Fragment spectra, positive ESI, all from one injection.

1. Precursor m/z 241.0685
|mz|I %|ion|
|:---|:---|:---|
|88.9745|15.4||
|95.0493|16.3|C6H7O+|
|95.0855|20.6|C7H11+|
|107.0860|23.1||
|121.1009|19.6||
|123.0803|39.2|C8H11O+|
|125.0602|15.9|C7H9O2+|
|159.0670|24.7||
|163.1120|30.8||
|181.0475|98.6|C7H10NaO4+ loss of C2H4O2|
|195.0445|30.1||
|196.1325|26.2||
|241.0693|100.0|precursor|
Result: Tentatively triacetin, CC(=O)OCC(COC(C)=O)OC(C)=O or a related isomer (C9H14O6, [M+Na]+). Retention 5.0 min.
Structure candidates for C9H14O6 [M+Na]+, most likely first: triacetin, CC(=O)OCC(COC(C)=O)OC(C)=O, p=0.43; 3-acetyloxy-2-(acetyloxymethyl)-2-methylpropanoic acid, CC(=O)OCC(C)(COC(C)=O)C(=O)O, p=0.04; Trimethyl 1,2,3-propanetricarboxylate, COC(=O)CC(CC(=O)OC)C(=O)OC, p=0.03; something else, p=0.50

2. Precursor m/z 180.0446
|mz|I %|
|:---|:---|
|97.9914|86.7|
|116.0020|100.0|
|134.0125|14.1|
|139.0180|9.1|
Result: Likely calcium adduct ion: CaC6H10N3O+. Retention 5.1 min.

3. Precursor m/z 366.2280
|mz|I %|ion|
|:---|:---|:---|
|125.0590|0.8|C7H9O2+|
|148.1122|2.5|C10H14N+|
|150.1284|0.8|C10H16N+|
|160.1123|0.7|C11H14N+|
|166.1229|11.6|C10H16NO+|
|196.1335|2.6|C11H18NO2+|
|196.1695|0.9|C12H22NO+|
|223.0282|0.9||
|260.1341|0.8||
|266.7811|0.7||
|285.1454|0.9||
|330.8076|0.8||
|331.1555|1.2||
|348.1818|1.1||
|348.2184|1.9|C20H30NO4+ loss of H2O|
|349.1301|0.9||
|349.1685|1.1||
|366.2279|100.0|precursor|
Result: Tentative composition C20H32NO5+. Retention 5.1 min.

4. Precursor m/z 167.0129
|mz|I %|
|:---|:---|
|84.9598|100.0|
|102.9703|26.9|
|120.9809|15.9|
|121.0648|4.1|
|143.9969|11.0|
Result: Likely inorganic or metal-containing ion. Retention 5.2 min.

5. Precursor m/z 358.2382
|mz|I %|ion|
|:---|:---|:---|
|86.0965|8.7|C5H12N+|
|148.1122|14.1|C10H14N+|
|174.1276|1.4|C12H16N+|
|199.1813|4.8||
|216.1742|0.6|C15H22N+|
|226.1591|1.1|C16H20N+|
|227.1758|1.6||
|277.1440|0.7||
|283.1086|0.7||
|296.1626|0.6||
|300.1966|0.7|C19H26NO2+ loss of C3H6O|
|317.1426|0.7||
|323.1499|0.8||
|326.1125|0.8||
|330.2441|0.7|C21H32NO2+ loss of CO|
|340.1923|1.0||
|341.1540|0.6||
|358.2381|100.0|precursor|
Result: Tentative composition C22H32NO3+. This scan alone may not settle the call. Retention 5.2 min.
Structure candidates for C22H31NO3 [M+H]+, most likely first: C=CCCOCC(C)C1(CC=C)OC(c2ccccc2)C(C)N(C)C1=O, p=0.10; Songorine, C=C1C2CC3(C1O)C1CC4C5(C)CCC(O)C4(C1N(CC)C5)C3CC2=O, p=0.05; something else, p=0.85

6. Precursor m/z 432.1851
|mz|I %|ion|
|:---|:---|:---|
|81.0699|3.5|C6H9+|
|91.0544|4.3|C7H7+|
|95.0492|4.7|C6H7O+|
|97.0108|4.8||
|105.0701|8.7|C8H9+|
|107.0855|4.0|C8H11+|
|111.0264|7.8||
|119.0855|3.9|C9H11+|
|135.0265|5.6||
|139.0211|5.4||
|148.0760|6.0||
|149.0596|4.1|C9H9O2+|
|157.1013|3.1|C12H13+|
|192.0667|3.1|C10H10NO3+|
|204.1386|3.5|C13H18NO+|
|250.1440|12.2|C14H20NO3+|
|300.1614|4.1||
|432.1844|100.0|precursor|
Result: Tentative composition C19H30NO10+. This scan alone may not settle the call. Retention 5.4 min.

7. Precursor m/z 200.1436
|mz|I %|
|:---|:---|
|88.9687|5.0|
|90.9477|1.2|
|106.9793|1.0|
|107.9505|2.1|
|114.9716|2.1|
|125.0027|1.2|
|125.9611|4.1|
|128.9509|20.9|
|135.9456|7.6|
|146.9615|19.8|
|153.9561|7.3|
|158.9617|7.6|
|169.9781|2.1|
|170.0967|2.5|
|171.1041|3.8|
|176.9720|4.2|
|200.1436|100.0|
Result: Likely inorganic or metal-containing ion. Retention 5.5 min.

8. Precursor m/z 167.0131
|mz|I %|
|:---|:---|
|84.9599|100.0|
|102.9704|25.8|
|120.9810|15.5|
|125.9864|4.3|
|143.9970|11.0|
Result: Likely inorganic or metal-containing ion. Retention 5.5 min.

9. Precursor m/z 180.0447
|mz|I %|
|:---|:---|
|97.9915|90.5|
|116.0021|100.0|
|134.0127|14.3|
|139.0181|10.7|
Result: Likely calcium adduct ion: CaC6H10N3O+. Retention 5.6 min.

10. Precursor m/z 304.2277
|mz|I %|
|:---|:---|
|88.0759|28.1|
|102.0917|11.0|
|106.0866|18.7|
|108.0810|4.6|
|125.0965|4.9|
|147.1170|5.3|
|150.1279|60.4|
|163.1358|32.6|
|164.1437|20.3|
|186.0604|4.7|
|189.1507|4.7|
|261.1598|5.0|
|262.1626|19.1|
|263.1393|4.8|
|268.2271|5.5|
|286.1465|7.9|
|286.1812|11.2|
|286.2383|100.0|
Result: By mass alone: 164.1437 C11H18N+, 150.1279 C10H16N+, 147.1170 C11H15+, 106.0866 C4H12NO2+, 102.0917 C5H12NO+, 88.0759 C4H10NO+. Retention 5.6 min.

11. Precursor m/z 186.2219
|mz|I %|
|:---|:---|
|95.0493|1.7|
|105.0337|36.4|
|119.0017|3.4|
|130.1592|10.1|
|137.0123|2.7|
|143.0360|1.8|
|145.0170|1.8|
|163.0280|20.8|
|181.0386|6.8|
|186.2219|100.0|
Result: Tentative composition C12H28N+. Retention 5.7 min.

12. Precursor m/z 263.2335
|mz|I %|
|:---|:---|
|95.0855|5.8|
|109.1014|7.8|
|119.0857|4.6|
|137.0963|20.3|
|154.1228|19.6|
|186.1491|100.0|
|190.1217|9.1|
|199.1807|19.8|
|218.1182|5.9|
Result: Tentative formulas, best first: C13H31N2O3+, score 0.17. Retention 5.8 min.

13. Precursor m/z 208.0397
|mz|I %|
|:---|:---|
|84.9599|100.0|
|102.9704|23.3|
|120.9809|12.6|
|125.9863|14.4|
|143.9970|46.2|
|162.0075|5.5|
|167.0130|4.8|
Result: Likely calcium adduct ion: CaC7H10N3O2+. Retention 5.9 min.

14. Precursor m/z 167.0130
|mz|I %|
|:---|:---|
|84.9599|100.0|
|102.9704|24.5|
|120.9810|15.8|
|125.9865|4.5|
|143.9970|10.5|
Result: Likely inorganic or metal-containing ion. Retention 5.9 min.

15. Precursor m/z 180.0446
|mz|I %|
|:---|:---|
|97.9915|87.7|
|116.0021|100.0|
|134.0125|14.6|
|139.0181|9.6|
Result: Likely calcium adduct ion: CaC6H10N3O+. Retention 6.0 min.

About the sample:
Source given for the study: environmental samples
Acquired on: Q Exactive
Material: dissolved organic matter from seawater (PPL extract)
Extract: solid phase extraction (PPL), methanol
Method: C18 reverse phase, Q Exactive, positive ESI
Study: Lab ETNP 2017 and 2018
Keywords: DOM, marine metabolomes
